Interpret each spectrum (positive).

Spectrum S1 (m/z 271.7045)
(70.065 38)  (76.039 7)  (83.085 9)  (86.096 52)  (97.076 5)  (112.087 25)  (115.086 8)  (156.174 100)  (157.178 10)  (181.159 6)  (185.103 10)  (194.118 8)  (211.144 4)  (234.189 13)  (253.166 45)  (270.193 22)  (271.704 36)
Low-mass fragments fit 70.065 C4H8N+. Often a marker: 70.065 (proline immonium); isomers are possible. Elutes at 463 s.

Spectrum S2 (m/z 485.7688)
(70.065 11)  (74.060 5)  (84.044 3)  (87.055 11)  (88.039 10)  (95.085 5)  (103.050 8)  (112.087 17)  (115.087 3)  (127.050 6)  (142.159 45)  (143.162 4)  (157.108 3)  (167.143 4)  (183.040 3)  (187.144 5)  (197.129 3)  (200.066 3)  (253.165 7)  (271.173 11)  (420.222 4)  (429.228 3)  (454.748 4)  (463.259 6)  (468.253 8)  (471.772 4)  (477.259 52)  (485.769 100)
Low-mass fragments fit 142.159 C9H20N+, 115.087 C5H11N2O+, 103.050 C3H7N2O2+, 95.085 C7H11+, 88.039 C3H6NO2+, 87.055 C3H7N2O+, 84.044 C4H6NO+, 74.060 C3H8NO+, 70.065 C4H8N+. Often a marker: 70.065 (proline immonium); isomers are possible. Elutes at 480 s.

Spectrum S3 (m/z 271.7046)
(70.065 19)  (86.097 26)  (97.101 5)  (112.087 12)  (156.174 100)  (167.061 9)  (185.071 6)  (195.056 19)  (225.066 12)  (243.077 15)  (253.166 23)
Low-mass fragments fit 70.065 C4H8N+. Often a marker: 70.065 (proline immonium); isomers are possible. Elutes at 492 s.

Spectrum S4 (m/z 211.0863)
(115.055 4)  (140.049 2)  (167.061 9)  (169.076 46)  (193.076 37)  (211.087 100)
[M+H]+ of C13H10N2O, probably 1-acetyl beta carboline, CC(=O)c1nccc2c1[nH]c1ccccc12. Elutes at 515 s.
Structure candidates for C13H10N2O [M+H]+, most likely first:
- 1-acetyl beta carboline, CC(=O)c1nccc2c1[nH]c1ccccc12, p=74%
- 1-(3H-benzo[e]benzimidazol-2-yl)ethanone, CC(=O)c1nc2c(ccc3ccccc32)[nH]1, p=5%
- none of these, p=21%
Peaks:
- 115.055 C9H7+ loss of C4H4N2O
- 140.049 C10H6N+ loss of C3H5NO
- 167.061 C11H7N2+ loss of C2H4O
- 169.076 C11H9N2+ loss of C2H2O
- 193.076 C13H9N2+ loss of H2O
- 211.087 C13H11N2O+ precursor

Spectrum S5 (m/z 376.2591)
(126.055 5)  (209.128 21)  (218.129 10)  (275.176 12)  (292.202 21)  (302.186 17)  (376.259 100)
Tentatively CC(C)(C)C(=O)Nc1cc(NC(=O)C(C)(C)C)cc(NC(=O)C(C)(C)C)c1 (C21H33N3O3, [M+H]+). Elutes at 604 s.
Structure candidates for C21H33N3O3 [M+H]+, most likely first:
- CC(C)(C)C(=O)Nc1cc(NC(=O)C(C)(C)C)cc(NC(=O)C(C)(C)C)c1, p=68%
- none of these, p=32%
Peaks:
- 126.055 C6H8NO2+
- 209.128 C11H17N2O2+
- 218.129 C12H16N3O+
- 275.176 C16H23N2O2+
- 292.202 C16H26N3O2+ loss of C5H8O
- 302.186 C17H24N3O2+ loss of C4H10O
- 376.259 C21H34N3O3+ precursor

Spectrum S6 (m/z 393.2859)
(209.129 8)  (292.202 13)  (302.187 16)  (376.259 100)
Tentatively CC(C)(C)C(=O)Nc1cc(NC(=O)C(C)(C)C)cc(NC(=O)C(C)(C)C)c1 (C21H33N3O3, [M+NH4]+). Likely class: Benzene and substituted derivatives. Elutes at 630 s.
Structure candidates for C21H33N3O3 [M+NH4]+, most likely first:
- CC(C)(C)C(=O)Nc1cc(NC(=O)C(C)(C)C)cc(NC(=O)C(C)(C)C)c1, p=65%
- N-[3,5-bis(2-methylbutanoylamino)phenyl]-2-methylbutanamide, CCC(C)C(=O)Nc1cc(NC(=O)C(C)CC)cc(NC(=O)C(C)CC)c1, p=5%
- none of these, p=30%
Peaks:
- 209.129 C11H17N2O2+
- 292.202 C16H26N3O2+
- 302.187 C19H26O3+•
- 376.259 C21H34N3O3+ loss of NH3

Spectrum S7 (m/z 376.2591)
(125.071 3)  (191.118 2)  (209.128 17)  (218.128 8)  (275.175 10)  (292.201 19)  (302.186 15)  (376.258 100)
Tentatively CC(C)(C)C(=O)Nc1cc(NC(=O)C(C)(C)C)cc(NC(=O)C(C)(C)C)c1 (C21H33N3O3, [M+H]+). Elutes at 632 s.
Structure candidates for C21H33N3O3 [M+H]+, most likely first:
- CC(C)(C)C(=O)Nc1cc(NC(=O)C(C)(C)C)cc(NC(=O)C(C)(C)C)c1, p=69%
- none of these, p=31%
Peaks:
- 125.071 C6H9N2O+
- 191.118 C11H15N2O+
- 209.128 C11H17N2O2+
- 218.128 C12H16N3O+
- 275.175 C16H23N2O2+
- 292.201 C16H26N3O2+ loss of C5H8O
- 302.186 C17H24N3O2+ loss of C4H10O
- 376.258 C21H34N3O3+ precursor

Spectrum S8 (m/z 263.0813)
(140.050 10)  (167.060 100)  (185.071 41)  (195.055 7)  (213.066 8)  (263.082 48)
Tentatively furan-2-yl(9H-pyrido[3,4-b]indol-1-yl)methanone, O=C(c1ccco1)c1nccc2c1[nH]c1ccccc12 (C16H10N2O2, [M+H]+). Elutes at 669 s.
Structure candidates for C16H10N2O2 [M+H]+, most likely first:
- furan-2-yl(9H-pyrido[3,4-b]indol-1-yl)methanone, O=C(c1ccco1)c1nccc2c1[nH]c1ccccc12, p=66%
- furan-2-yl(pyrrolo[1,2-a]quinoxalin-4-yl)methanone, O=C(c1ccco1)c1nc2ccccc2n2cccc12, p=3%
- none of these, p=31%
Peaks:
- 140.050 C10H6N+
- 167.060 C11H7N2+ loss of C5H4O2
- 195.055 C12H7N2O+ loss of C4H4O
- 213.066 C12H9N2O2+ loss of C4H2
- 263.082 C16H11N2O2+ precursor

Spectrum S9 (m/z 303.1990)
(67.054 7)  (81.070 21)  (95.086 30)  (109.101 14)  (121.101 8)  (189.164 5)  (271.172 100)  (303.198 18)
Losses from the precursor: CH4O to 271.172. Candidate ion formulas, none certain: C16H31O3S+ 0.86. If C16H31O3S+: fragment formulas: 271.172 C15H27O2S+, 189.164 C14H21+, 121.101 C9H13+, 109.101 C8H13+, 95.086 C7H11+, 81.070 C6H9+, 67.054 C5H7+. Elutes at 674 s.

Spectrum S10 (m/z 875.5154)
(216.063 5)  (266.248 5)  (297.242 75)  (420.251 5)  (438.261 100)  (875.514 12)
Best ion formula, uncertain: C40H81N2O14P2+. Elutes at 679 s.
Peaks:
- 216.063 C5H15NO6P+
- 266.248 C17H32NO+
- 297.242 C18H33O3+
- 875.514 C40H81N2O14P2+ precursor

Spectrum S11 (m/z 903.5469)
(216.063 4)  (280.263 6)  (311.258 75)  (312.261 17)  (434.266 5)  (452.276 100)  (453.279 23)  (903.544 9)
Best ion formula, uncertain: C42H85N2O14P2+. Elutes at 711 s.
Peaks:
- 216.063 C5H15NO6P+
- 280.263 C18H34NO+
- 311.258 C19H35O3+
- 452.276 C21H43NO7P+
- 903.544 C42H85N2O14P2+ precursor

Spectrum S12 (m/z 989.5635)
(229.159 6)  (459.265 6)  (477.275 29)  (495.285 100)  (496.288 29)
Best ion formula, uncertain: C58H77N4O10+. Elutes at 729 s.
Peaks:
- 229.159 C16H21O+
- 477.275 C29H37N2O4+
- 495.285 C29H39N2O5+

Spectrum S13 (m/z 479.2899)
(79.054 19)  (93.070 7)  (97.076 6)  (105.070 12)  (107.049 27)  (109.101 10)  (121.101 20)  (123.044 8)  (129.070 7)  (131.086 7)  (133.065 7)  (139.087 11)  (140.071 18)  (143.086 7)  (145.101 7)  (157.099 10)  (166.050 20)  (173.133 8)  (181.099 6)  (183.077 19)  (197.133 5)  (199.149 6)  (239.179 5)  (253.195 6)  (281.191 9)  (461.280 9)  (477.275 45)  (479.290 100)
Likely formula C29H38N2O4 ([M+H]+, ion C29H39N2O4+). Elutes at 863 s.
Structure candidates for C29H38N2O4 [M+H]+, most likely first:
- Ikarugamycin, CCC1C(C)CC2C1C=CC1C3CC=CC(=O)NCCCC4NC(=O)C(=C(O)C=CC3CC12)C4=O, p=46%
- pactamide C, CCC1CC2CC3C=CC=CC(=O)NCCCC4NC(=O)C(=C4O)C(=O)C=CC=CCC3C2C1C, p=9%
- none of these, p=45%
Peaks:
- 79.054 C6H7+
- 93.070 C7H9+
- 97.076 C5H9N2+
- 105.070 C8H9+
- 107.049 C7H7O+
- 109.101 C8H13+
- 121.101 C9H13+
- 123.044 C7H7O2+
- 129.070 C10H9+
- 131.086 C10H11+
- 133.065 C9H9O+
- 139.087 C7H11N2O+
- 140.071 C7H10NO2+
- 143.086 C11H11+
- 145.101 C11H13+
- 166.050 C8H8NO3+
- 173.133 C13H17+
- 183.077 C8H11N2O3+
- 197.133 C15H17+
- 199.149 C15H19+
- 239.179 C18H23+
- 253.195 C19H25+
- 281.191 C20H25O+
- 461.280 C29H37N2O3+ loss of H2O
- 479.290 C29H39N2O4+ precursor

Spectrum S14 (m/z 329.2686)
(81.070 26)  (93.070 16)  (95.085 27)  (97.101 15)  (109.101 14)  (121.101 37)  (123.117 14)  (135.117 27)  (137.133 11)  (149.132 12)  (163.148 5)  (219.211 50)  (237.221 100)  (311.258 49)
Probably MG 16:1, C19H36O4, as [M+H]+. Elutes at 869 s.
Peaks:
- 81.070 C6H9+
- 93.070 C7H9+
- 95.085 C7H11+
- 97.101 C7H13+
- 109.101 C8H13+
- 121.101 C9H13+
- 123.117 C9H15+
- 135.117 C10H15+
- 137.133 C10H17+
- 149.132 C11H17+
- 163.148 C12H19+
- 219.211 C16H27+
- 237.221 C16H29O+ loss of C3H8O3
- 311.258 C19H35O3+ loss of H2O

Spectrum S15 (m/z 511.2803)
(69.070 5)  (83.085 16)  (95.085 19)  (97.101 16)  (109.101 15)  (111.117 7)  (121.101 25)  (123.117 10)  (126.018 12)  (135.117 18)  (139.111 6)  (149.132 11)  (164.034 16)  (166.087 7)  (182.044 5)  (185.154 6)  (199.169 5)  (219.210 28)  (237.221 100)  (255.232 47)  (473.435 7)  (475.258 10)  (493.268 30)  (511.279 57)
Best ion formula, uncertain: C29H39N2O6+. Elutes at 936 s.
Peaks:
- 69.070 C5H9+
- 83.085 C6H11+
- 95.085 C7H11+
- 97.101 C7H13+
- 109.101 C8H13+
- 111.117 C8H15+
- 121.101 C9H13+
- 123.117 C9H15+
- 126.018 C5H4NO3+
- 135.117 C10H15+
- 139.111 C9H15O+
- 149.132 C11H17+
- 164.034 C8H6NO3+
- 166.087 C9H12NO2+
- 182.044 C8H8NO4+
- 185.154 C11H21O2+
- 199.169 C12H23O2+
- 219.210 C16H27+
- 237.221 C16H29O+
- 255.232 C16H31O2+
- 475.258 C29H35N2O4+ loss of 2 H2O
- 493.268 C29H37N2O5+ loss of H2O
- 511.279 C29H39N2O6+ precursor

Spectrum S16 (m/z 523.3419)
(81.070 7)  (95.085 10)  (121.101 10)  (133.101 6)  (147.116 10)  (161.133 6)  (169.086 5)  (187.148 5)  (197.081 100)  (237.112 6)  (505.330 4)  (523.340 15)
Best ion formula, uncertain: C33H47O5+. This ion alone may not settle the call. Elutes at 941 s.
Peaks:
- 81.070 C6H9+
- 95.085 C7H11+
- 121.101 C9H13+
- 133.101 C10H13+
- 147.116 C11H15+
- 161.133 C12H17+
- 169.086 C9H13O3+
- 187.148 C14H19+
- 197.081 C10H13O4+
- 237.112 C13H17O4+
- 505.330 C33H45O4+ loss of H2O
- 523.340 C33H47O5+ precursor

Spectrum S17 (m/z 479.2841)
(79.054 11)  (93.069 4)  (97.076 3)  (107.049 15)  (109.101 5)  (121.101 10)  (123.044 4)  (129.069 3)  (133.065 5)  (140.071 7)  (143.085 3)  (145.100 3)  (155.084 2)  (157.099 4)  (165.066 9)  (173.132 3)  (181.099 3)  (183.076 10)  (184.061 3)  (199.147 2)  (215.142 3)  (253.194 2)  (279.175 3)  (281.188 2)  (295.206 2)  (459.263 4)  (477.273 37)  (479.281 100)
Low-mass fragments fit 173.132 C13H17+, 145.100 C11H13+, 143.085 C11H11+, 140.071 C7H10NO2+, 121.101 C9H13+, 109.101 C8H13+, 97.076 C5H9N2+, 93.069 C7H9+, 79.054 C6H7+. Elutes at 964 s.

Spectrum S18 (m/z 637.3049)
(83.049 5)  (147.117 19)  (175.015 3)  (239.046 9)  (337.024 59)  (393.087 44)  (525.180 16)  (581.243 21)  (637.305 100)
Tentatively CC(C)(C)c1ccc(OP2(=O)OCC3(CO2)COP(=O)(Oc2ccc(C(C)(C)C)cc2C(C)(C)C)OC3)c(C(C)(C)C)c1 (C33H50O8P2, [M+H]+). Elutes at 1002 s.
Structure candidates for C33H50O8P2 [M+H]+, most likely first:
- CC(C)(C)c1ccc(OP2(=O)OCC3(CO2)COP(=O)(Oc2ccc(C(C)(C)C)cc2C(C)(C)C)OC3)c(C(C)(C)C)c1, p=63%
- none of these, p=37%
Peaks:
- 83.049 C5H7O+
- 147.117 C11H15+
- 175.015 C6H8O4P+
- 239.046 C11H12O4P+
- 393.087 C15H23O8P2+
- 525.180 C25H35O8P2+
- 581.243 C29H43O8P2+ loss of C4H8
- 637.305 C33H51O8P2+ precursor

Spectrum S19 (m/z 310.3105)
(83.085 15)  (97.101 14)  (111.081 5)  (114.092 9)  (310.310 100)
Likely formula C20H39NO ([M+H]+, ion C20H40NO+). Elutes at 1045 s.
Structure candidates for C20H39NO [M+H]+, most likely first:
- N-[(Z)-octadec-9-enyl]acetamide, CCCCCCCCC=CCCCCCCCCNC(C)=O, p=27%
- none of these, p=73%
Peaks:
- 83.085 C6H11+
- 97.101 C7H13+
- 111.081 C7H11O+
- 114.092 C6H12NO+
- 310.310 C20H40NO+ precursor

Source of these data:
Species: Pseudoalteromonas
Acquired on: impact II
Preparation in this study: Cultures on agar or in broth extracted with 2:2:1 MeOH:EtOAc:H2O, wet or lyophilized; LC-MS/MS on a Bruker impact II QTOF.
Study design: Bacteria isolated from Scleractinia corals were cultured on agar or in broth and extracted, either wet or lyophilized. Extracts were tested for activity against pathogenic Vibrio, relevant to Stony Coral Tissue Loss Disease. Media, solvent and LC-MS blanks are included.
Strain: Of7-H1
Extract: Lyophilized
Medium: agar
Data set: Bacterial Isolates from Scleractinia Coral
